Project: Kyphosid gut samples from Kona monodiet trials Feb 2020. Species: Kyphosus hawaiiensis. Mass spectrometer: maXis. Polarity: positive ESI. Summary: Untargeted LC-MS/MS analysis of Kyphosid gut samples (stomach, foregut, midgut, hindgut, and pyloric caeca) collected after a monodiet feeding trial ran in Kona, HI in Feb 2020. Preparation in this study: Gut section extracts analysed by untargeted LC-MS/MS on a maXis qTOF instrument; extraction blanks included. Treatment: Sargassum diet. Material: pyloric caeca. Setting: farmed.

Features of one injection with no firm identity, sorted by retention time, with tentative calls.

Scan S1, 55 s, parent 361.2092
84.0806 (417) [C5H10N+]
86.0601 (70) [C4H8NO+]
112.0504 (999) [C4H6N3O+]
114.0545 (55)
116.0712 (51) [C5H10NO2+]
129.1023 (613) [C6H13N2O+]
130.0866 (559) [C6H12NO2+]
147.1136 (549) [C6H15N2O2+]
150.0798 (56)
152.0572 (261) [C7H8N2O2+•]
155.0814 (70) [C7H11N2O2+]
158.0942 (51)
169.0983 (109) [C8H13N2O2+ loss of C7H16N2O4]
173.0945 (59)
175.1205 (60)
187.1079 (79) [C8H15N2O3+ loss of C7H14N2O3]
212.1389 (52) [C10H18N3O2+ loss of C5H11NO4]
215.1075 (63)
230.1499 (104) [C10H20N3O3+ loss of C5H9NO3]
248.1617 (334) [C10H22N3O4+ loss of C5H7NO2]
343.1989 (95) [C15H27N4O5+ loss of H2O]
361.2077 (207) [C15H29N4O6+ precursor]
Call: Tentative composition C15H29N4O6+. (p = 0.54).
Candidates for C15H28N4O6 [M+H]+, with the chance of each: 0.21 aspartylvalyllysine, CC(C)C(NC(=O)C(N)CC(=O)O)C(=O)NC(CCCCN)C(=O)O; 0.79 something else

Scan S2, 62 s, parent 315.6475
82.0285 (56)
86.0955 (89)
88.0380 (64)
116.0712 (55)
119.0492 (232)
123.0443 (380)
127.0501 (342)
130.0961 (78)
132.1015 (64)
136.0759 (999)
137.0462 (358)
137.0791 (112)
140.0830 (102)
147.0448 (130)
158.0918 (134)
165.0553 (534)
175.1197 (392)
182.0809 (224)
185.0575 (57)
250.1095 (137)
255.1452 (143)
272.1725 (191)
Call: Fragments with one fitting formula: 86.0955 C5H12N+, 82.0285 C4H4NO+.

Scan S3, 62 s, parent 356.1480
86.0964 (126) [C5H12N+]
99.0440 (37)
104.1072 (205) [C5H14NO+]
105.1132 (25)
110.0708 (21)
125.0002 (174) [C2H6O4P+]
129.0555 (65) [C6H9O3+]
136.0752 (33)
152.0568 (25)
173.0817 (82) [C8H13O4+ loss of C5H14NO4P]
182.0801 (22)
184.0742 (999) [C5H15NO4P+ loss of C8H12O4]
185.0779 (60)
279.0628 (21)
338.1356 (40) [C13H25NO7P+ loss of H2O]
356.1476 (49) [C13H27NO8P+ precursor]
Call: A weak lead: LPC 5:1;O, C13H26NO8P, [M+H]+. (p = 0.54)
